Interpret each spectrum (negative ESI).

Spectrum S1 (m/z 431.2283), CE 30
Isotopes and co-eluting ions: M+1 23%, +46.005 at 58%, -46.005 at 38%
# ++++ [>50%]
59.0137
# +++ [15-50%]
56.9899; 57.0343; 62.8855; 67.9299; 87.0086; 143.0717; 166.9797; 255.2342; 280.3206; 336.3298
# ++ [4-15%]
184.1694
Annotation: Ion formula probably C21H35O9-. Eluted at 4.7 min.
Peak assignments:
  57.0343 C3H5O-
  59.0137 C2H3O2-
  87.0086 C3H3O3-
  143.0717 C7H11O3-

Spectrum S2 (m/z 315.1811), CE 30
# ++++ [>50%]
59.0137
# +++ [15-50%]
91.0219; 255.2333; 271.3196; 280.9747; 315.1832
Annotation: Ion formula probably C16H27O6-. Another ion of the same compound would help confirm this. The spectrum may be mixed. Eluted at 4.7 min.
Peak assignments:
  59.0137 C2H3O2-
  315.1832 C16H27O6- (precursor)

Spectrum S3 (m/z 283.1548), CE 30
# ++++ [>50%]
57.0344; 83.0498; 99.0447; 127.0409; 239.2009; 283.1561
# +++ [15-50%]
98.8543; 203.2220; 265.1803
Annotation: Composition C15H23O5-; not identified further. This scan alone may not settle the call. The spectrum may be mixed. Eluted at 4.7 min.
Peak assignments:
  57.0344 C3H5O-
  83.0498 C5H7O-
  99.0447 C5H7O2-
  127.0409 C6H7O3-
  283.1561 C15H23O5- (precursor)

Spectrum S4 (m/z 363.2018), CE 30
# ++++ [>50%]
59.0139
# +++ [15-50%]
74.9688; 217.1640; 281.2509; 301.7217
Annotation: Composition C17H31O8-; not identified further. This scan alone may not settle the call. The spectrum may be mixed. Eluted at 4.7 min.

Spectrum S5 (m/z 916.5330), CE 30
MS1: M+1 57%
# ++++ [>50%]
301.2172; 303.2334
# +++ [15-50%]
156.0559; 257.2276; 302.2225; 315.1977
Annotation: Tentatively the lipid PS 42:9 (C48H76NO10P, [M+CH3COO]-). Eluted at 4.7 min.
Peak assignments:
  257.2276 C19H29-
  301.2172 C20H29O2-
  303.2334 C20H31O2-

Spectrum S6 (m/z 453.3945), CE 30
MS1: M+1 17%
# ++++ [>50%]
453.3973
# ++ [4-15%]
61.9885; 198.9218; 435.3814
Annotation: Composition C28H53O4-; not identified further. This scan alone may not settle the call. Eluted at 4.7 min.

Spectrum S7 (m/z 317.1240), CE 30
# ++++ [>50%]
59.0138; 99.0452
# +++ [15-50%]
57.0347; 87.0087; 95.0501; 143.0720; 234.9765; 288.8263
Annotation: Ion formula probably C14H21O8-. The spectrum may be mixed. Eluted at 4.7 min.
Peak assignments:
  57.0347 C3H5O-
  59.0138 C2H3O2-
  87.0087 C3H3O3-
  95.0501 C6H7O-
  99.0452 C5H7O2-
  143.0720 C7H11O3-

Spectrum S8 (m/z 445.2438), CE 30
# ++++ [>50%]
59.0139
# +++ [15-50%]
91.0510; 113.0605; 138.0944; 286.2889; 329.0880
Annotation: Ion formula probably C22H37O9-. This scan alone may not settle the call. The spectrum may be mixed. Eluted at 4.7 min.
Peak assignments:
  59.0139 C2H3O2-
  113.0605 C6H9O2-

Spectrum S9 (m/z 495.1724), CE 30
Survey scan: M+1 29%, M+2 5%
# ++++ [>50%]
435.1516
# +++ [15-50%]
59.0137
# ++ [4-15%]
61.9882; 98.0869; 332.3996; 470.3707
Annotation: Precursor loses C2H4O2 to 435.1516. Ranked ion formulas (unconfirmed): C21H27N4O10-, score 0.40. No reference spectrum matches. Eluted at 4.7 min.

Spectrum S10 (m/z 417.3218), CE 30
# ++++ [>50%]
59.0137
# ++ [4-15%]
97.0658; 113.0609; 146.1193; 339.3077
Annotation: Ion formula probably C23H45O6-. The spectrum may be mixed. Eluted at 4.7 min.
Peak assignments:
  59.0137 C2H3O2-
  97.0658 C6H9O-
  113.0609 C6H9O2-

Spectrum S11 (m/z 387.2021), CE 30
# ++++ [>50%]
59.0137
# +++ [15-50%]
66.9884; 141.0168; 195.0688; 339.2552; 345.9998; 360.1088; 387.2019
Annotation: Composition C19H31O8-; not identified further. This scan alone may not settle the call. The spectrum may be mixed. Eluted at 4.7 min.

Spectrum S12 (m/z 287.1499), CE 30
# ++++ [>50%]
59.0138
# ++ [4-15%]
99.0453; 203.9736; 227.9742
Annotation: Ion formula probably C14H23O6-. The spectrum may be mixed. Eluted at 4.7 min.
Peak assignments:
  59.0138 C2H3O2-
  99.0453 C5H7O2-

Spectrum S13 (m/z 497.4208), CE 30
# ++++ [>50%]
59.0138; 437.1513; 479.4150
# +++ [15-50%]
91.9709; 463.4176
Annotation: Ion formula probably C30H57O5-. The spectrum may be mixed. Eluted at 4.7 min.

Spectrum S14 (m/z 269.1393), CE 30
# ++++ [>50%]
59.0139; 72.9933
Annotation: Ion formula probably C14H21O5-. This scan alone may not settle the call. The spectrum may be mixed. Eluted at 4.7 min.
Peak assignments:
  59.0139 C2H3O2-
  72.9933 C2HO3-

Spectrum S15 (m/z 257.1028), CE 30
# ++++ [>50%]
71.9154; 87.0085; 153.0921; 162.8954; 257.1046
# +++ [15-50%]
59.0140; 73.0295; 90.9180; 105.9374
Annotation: Ion formula probably C12H17O6-. The spectrum may be mixed. Eluted at 4.7 min.
Peak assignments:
  59.0140 C2H3O2-
  73.0295 C3H5O2-
  87.0085 C3H3O3-
  153.0921 C9H13O2-
  257.1046 C12H17O6- (precursor)

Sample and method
Species: Caenorhabditis elegans
MS platform: Thermo Orbitrap ID-X Tribrid
Medium: NGM plates with OP50, 51 mM NaCl
Method: negative mode lipidomics, C18
Time: day 1 adult
Genotype: wild type
Material: whole worms (day 1 adults)
Run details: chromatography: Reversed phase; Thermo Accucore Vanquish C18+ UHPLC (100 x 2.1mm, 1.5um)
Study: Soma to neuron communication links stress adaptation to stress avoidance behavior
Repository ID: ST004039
